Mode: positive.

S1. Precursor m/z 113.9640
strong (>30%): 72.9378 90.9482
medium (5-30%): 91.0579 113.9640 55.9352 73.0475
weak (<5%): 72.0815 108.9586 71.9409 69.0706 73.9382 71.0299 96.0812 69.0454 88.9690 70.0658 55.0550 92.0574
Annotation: Reads as iron adduct ion (FeC2H4NO+). Confidence 0.97. tR 0.9 min.

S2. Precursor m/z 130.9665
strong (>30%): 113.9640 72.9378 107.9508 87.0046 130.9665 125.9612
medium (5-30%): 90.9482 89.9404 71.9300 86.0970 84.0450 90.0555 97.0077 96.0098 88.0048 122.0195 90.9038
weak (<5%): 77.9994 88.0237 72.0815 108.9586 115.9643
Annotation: Reads as iron adduct ion (FeC2H5NO2+). Confidence 0.97. tR 0.9 min.

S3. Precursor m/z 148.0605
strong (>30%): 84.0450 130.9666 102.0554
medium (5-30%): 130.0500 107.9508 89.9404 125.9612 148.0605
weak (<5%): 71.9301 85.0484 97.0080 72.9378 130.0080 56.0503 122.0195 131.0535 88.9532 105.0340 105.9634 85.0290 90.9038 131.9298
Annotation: [M+H]+ of C5H9NO4, probably glutamic acid, NC(CCC(=O)O)C(=O)O. This scan alone may not settle the call. Confidence 0.88. tR 1.0 min.
Peaks: 84.0450: C4H6NO+ (CH2O2 + H2O lost); 102.0554: C4H8NO2+ (CH2O2 lost); 130.0500: C5H8NO3+ (H2O lost); 148.0605: C5H10NO4+ (precursor)
Structure candidates for C5H9NO4 [M+H]+, most likely first: glutamic acid, NC(CCC(=O)O)C(=O)O, p=0.88; something else, p=0.12

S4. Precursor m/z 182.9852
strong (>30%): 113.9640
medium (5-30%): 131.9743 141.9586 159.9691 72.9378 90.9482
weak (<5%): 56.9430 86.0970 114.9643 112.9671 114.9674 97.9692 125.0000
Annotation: Likely inorganic or metal-containing ion. Confidence 0.80. tR 1.0 min.

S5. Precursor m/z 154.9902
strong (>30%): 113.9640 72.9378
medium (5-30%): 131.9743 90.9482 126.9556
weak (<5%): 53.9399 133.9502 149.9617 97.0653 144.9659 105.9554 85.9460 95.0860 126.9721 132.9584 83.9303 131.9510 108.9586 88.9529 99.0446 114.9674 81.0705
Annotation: Likely inorganic or metal-containing ion. Confidence 0.80. tR 1.0 min.

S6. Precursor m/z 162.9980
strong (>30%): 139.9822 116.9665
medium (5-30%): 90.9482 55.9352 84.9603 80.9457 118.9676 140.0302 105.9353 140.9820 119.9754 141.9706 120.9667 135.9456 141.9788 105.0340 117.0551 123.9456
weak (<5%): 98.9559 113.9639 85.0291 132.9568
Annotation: Likely inorganic or metal-containing ion. Confidence 0.80. tR 1.1 min.

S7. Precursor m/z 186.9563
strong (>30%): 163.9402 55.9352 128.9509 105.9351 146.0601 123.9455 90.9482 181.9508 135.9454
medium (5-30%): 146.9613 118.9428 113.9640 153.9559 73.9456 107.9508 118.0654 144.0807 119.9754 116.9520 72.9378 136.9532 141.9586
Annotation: Likely inorganic or metal-containing ion. Confidence 0.80. tR 1.1 min.

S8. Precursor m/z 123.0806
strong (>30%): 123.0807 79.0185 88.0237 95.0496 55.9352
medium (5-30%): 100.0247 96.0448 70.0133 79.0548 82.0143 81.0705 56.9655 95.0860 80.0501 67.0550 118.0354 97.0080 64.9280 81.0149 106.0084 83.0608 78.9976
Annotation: C8H11O+; most likely C8H10O as [M+H]+. No structure assigned. tR 1.1 min.

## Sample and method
Species: Homo sapiens
Instrument: Q Exactive
Study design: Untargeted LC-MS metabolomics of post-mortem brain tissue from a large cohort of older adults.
Run details: material: brain tissue
Project: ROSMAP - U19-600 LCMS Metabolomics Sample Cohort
